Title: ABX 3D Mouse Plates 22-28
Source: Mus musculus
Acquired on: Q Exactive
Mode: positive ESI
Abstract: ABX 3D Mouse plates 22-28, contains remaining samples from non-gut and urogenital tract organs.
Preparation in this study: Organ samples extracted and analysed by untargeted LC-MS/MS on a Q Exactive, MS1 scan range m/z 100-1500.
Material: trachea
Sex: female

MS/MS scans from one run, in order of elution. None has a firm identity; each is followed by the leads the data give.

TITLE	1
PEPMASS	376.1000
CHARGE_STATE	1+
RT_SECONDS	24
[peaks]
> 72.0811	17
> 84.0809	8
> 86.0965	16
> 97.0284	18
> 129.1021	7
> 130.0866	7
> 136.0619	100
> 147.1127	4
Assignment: [M+H]+ of C12H18N5O7P; best candidate, uncertain: CCOP(=O)(O)OCC1OC(n2cnc3c(N)ncnc32)C(O)C1O. Estimated probability 0.51.
Peak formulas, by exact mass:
  147.1127 = C6H15N2O2+
  136.0619 = C5H6N5+
  130.0866 = C6H12NO2+
  129.1021 = C6H13N2O+
  97.0284 = C5H5O2+
  86.0965 = C5H12N+
  84.0809 = C5H10N+
  72.0811 = C4H10N+
Ranked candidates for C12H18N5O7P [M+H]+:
  CCOP(=O)(O)OCC1OC(n2cnc3c(N)ncnc32)C(O)C1O, p=0.51
  none of these, p=0.49

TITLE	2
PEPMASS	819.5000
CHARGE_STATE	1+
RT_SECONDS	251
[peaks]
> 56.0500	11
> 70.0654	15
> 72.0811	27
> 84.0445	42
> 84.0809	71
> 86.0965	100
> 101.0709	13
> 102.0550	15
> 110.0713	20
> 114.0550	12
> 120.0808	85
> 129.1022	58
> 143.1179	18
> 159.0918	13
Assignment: Fragments with one fitting formula: 159.0918 C10H11N2+, 143.1179 C7H15N2O+, 129.1022 C6H13N2O+, 120.0808 C8H10N+, 114.0550 C5H8NO2+, 110.0713 C5H8N3+, 102.0550 C4H8NO2+, 101.0709 C4H9N2O+, 86.0965 C5H12N+, 84.0809 C5H10N+, 84.0445 C4H6NO+, 72.0811 C4H10N+, 70.0654 C4H8N+, 56.0500 C3H6N+. Commonly read as 120.0808 (phenylalanine immonium), 110.0713 (histidine immonium), 86.0965 (leucine or isoleucine immonium), though other structures fit.

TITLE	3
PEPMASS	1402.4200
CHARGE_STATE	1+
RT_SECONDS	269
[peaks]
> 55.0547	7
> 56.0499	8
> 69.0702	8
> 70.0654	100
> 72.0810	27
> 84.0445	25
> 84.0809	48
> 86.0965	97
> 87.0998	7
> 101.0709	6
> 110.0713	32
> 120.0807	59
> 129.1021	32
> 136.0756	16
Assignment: Fragments with one fitting formula: 136.0756 C8H10NO+, 129.1021 C6H13N2O+, 120.0807 C8H10N+, 110.0713 C5H8N3+, 101.0709 C4H9N2O+, 86.0965 C5H12N+, 84.0809 C5H10N+, 84.0445 C4H6NO+, 72.0810 C4H10N+, 70.0654 C4H8N+, 69.0702 C5H9+, 56.0499 C3H6N+, 55.0547 C4H7+. Commonly read as 136.0756 (tyrosine immonium), 120.0807 (phenylalanine immonium), 110.0713 (histidine immonium), though other structures fit.

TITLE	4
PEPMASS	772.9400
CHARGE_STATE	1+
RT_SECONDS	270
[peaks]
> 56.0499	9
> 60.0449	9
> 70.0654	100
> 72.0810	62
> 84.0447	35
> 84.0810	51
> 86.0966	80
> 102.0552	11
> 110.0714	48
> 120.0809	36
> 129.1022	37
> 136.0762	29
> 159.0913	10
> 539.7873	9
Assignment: Fragments with one fitting formula: 159.0913 C10H11N2+, 136.0762 C8H10NO+, 129.1022 C6H13N2O+, 120.0809 C8H10N+, 110.0714 C5H8N3+, 102.0552 C4H8NO2+, 86.0966 C5H12N+, 84.0810 C5H10N+, 84.0447 C4H6NO+, 72.0810 C4H10N+, 70.0654 C4H8N+, 60.0449 C2H6NO+, 56.0499 C3H6N+. Commonly read as 136.0762 (tyrosine immonium), 120.0809 (phenylalanine immonium), 110.0714 (histidine immonium), though other structures fit.

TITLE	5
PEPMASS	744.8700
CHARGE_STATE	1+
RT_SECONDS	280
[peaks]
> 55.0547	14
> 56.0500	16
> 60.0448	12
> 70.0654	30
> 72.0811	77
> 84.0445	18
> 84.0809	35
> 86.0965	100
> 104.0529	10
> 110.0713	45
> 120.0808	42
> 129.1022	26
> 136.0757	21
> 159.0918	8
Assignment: Fragments with one fitting formula: 159.0918 C10H11N2+, 136.0757 C8H10NO+, 129.1022 C6H13N2O+, 120.0808 C8H10N+, 110.0713 C5H8N3+, 86.0965 C5H12N+, 84.0809 C5H10N+, 84.0445 C4H6NO+, 72.0811 C4H10N+, 70.0654 C4H8N+, 60.0448 C2H6NO+, 56.0500 C3H6N+, 55.0547 C4H7+. Commonly read as 136.0757 (tyrosine immonium), 120.0808 (phenylalanine immonium), 110.0713 (histidine immonium), though other structures fit.

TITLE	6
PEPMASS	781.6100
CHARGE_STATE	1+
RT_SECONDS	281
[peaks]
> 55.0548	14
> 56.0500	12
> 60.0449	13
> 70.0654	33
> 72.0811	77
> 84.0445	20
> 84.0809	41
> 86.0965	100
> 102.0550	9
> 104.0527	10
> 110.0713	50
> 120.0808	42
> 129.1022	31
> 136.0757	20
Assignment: Fragments with one fitting formula: 136.0757 C8H10NO+, 129.1022 C6H13N2O+, 120.0808 C8H10N+, 110.0713 C5H8N3+, 102.0550 C4H8NO2+, 86.0965 C5H12N+, 84.0809 C5H10N+, 84.0445 C4H6NO+, 72.0811 C4H10N+, 70.0654 C4H8N+, 60.0449 C2H6NO+, 56.0500 C3H6N+, 55.0548 C4H7+. Commonly read as 136.0757 (tyrosine immonium), 120.0808 (phenylalanine immonium), 110.0713 (histidine immonium), though other structures fit.

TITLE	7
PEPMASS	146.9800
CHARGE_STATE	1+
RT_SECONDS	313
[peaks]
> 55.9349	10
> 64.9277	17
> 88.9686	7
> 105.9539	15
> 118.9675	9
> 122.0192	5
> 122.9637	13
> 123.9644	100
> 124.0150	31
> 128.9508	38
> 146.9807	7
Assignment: Reads as inorganic or metal-containing ion. A better scan would help confirm this. Estimated probability 0.78.

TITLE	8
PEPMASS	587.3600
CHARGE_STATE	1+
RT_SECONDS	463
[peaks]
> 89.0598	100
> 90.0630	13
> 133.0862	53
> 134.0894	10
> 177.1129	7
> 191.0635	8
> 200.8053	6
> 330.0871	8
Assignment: Fragments with one fitting formula: 133.0862 C6H13O3+, 89.0598 C4H9O2+. Commonly read as 133.0862 (polyethylene glycol unit), 89.0598 (polyethylene glycol unit), though other structures fit.
